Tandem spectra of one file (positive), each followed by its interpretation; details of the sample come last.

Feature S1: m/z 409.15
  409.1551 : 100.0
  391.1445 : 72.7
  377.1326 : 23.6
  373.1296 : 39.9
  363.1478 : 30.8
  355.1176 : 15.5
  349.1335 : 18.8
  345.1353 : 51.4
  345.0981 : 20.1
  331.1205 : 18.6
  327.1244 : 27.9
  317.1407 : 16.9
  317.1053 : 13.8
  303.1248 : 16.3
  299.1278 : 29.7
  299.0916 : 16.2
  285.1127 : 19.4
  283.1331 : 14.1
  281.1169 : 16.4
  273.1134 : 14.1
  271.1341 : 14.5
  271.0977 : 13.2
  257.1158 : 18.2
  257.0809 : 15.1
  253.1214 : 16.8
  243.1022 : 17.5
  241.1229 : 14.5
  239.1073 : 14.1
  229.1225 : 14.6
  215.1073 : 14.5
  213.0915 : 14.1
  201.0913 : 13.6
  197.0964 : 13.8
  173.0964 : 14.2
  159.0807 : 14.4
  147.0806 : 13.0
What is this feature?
No formula scored well. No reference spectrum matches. It comes off at 3.8 min.

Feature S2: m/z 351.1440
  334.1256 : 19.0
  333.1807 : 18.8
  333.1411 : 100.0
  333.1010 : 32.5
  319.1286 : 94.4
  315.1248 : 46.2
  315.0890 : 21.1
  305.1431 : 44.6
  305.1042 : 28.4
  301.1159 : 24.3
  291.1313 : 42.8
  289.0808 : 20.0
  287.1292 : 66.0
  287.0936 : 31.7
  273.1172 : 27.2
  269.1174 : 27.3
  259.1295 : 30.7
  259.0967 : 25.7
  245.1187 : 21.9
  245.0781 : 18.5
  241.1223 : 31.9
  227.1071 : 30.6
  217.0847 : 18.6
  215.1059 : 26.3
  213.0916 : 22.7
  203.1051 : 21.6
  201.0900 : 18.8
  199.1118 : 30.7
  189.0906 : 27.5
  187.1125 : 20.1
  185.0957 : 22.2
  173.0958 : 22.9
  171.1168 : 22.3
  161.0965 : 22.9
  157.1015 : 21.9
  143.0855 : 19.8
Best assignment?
By mass alone: 171.1168 C13H15+, 143.0855 C11H11+. No formula scored well. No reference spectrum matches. It comes off at 3.8 min.

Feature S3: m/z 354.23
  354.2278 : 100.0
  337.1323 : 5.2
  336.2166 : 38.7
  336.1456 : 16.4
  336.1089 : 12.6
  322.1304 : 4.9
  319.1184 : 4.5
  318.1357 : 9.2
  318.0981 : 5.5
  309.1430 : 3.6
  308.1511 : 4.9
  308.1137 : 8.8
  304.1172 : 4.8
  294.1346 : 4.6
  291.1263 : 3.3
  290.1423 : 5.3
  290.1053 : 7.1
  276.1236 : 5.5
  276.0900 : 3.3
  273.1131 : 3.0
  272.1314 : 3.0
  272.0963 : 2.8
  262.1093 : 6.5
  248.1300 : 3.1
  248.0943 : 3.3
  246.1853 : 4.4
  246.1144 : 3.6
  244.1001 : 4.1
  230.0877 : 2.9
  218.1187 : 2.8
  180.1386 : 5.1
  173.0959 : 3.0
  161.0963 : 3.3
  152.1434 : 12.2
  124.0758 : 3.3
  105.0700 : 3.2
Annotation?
Reads as calcium adduct ion (CaC16H37NO3Na+). Estimated probability 0.68. It comes off at 3.8 min.

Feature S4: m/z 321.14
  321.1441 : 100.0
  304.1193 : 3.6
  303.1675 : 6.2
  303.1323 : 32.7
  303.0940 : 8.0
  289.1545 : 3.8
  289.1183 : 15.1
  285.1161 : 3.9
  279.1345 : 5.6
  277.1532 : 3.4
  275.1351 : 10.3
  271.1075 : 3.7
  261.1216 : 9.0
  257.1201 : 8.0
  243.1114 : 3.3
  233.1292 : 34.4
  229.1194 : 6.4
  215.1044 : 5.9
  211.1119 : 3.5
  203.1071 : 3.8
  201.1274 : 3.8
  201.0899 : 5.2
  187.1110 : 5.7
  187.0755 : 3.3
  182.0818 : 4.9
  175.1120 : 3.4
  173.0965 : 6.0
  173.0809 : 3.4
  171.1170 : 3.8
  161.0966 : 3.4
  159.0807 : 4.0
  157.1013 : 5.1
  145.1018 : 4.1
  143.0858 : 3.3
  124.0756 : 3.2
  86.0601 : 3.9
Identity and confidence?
Reads as calcium adduct ion (CaC11H27N3O3S+). Estimated probability 0.51. It comes off at 3.8 min.

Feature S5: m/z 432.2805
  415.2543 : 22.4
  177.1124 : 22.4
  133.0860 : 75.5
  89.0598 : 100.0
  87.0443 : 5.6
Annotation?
By mass alone: 133.0860 C6H13O3+, 89.0598 C4H9O2+, 87.0443 C4H7O2+. Possible markers: 133.0860 (polyethylene glycol unit), 89.0598 (polyethylene glycol unit). No formula scored well. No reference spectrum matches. It comes off at 3.8 min.

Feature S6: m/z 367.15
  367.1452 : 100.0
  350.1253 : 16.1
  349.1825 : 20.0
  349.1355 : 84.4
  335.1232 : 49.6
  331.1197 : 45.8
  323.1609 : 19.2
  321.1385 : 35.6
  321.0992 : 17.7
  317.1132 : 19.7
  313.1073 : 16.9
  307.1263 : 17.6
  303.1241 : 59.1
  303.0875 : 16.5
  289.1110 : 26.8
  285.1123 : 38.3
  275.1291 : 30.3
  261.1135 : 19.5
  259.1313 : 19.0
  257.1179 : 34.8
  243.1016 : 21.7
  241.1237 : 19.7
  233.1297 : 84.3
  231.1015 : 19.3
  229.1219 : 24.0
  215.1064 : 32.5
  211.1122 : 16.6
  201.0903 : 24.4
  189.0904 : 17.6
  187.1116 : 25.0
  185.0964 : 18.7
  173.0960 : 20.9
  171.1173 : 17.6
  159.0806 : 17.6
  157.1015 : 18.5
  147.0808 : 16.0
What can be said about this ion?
No formula scored well. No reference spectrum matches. It comes off at 3.8 min.

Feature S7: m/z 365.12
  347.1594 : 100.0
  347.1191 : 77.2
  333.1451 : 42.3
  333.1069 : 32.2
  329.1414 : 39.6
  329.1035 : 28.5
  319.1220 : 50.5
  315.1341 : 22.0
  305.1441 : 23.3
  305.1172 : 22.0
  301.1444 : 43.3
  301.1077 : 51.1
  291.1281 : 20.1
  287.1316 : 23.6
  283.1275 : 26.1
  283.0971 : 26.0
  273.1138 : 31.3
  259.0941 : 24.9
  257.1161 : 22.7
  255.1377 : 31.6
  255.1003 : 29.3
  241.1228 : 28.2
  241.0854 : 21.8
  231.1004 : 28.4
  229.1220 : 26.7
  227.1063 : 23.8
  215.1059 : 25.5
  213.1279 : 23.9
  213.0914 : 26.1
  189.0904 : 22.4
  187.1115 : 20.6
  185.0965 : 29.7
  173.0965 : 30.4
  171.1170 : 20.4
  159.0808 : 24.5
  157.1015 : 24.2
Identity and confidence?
Reads as calcium adduct ion (CaC16H25N2O3S+). Estimated probability 0.71. It comes off at 3.8 min.

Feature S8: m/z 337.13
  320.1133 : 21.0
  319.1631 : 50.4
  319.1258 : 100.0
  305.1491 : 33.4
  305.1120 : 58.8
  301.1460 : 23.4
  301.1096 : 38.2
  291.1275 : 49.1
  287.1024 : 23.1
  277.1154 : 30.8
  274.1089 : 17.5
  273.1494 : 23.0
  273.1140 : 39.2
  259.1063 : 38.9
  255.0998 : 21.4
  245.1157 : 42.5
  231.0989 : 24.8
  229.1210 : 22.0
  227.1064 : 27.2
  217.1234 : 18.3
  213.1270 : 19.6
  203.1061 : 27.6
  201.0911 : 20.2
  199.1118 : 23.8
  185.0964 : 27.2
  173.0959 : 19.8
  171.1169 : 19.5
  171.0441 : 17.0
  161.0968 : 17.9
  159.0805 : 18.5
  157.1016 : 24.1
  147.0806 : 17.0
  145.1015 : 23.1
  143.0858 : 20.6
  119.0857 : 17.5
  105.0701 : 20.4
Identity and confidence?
By mass alone: 171.1169 C13H15+, 143.0858 C11H11+, 119.0857 C9H11+, 105.0701 C8H9+. No formula scored well. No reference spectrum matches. It comes off at 3.8 min.

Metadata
Source given for the study: environmental samples
Acquired on: Q Exactive
Preparation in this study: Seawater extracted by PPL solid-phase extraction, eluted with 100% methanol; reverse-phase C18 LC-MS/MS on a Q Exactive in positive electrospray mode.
Sample metadata: latitude and longitude as deposited: 34.85 N, 121.53 W; material: seawater dissolved organic matter; extract: PPL solid-phase extraction, methanol elution; method: C18 reverse phase, positive ESI, Q Exactive
Data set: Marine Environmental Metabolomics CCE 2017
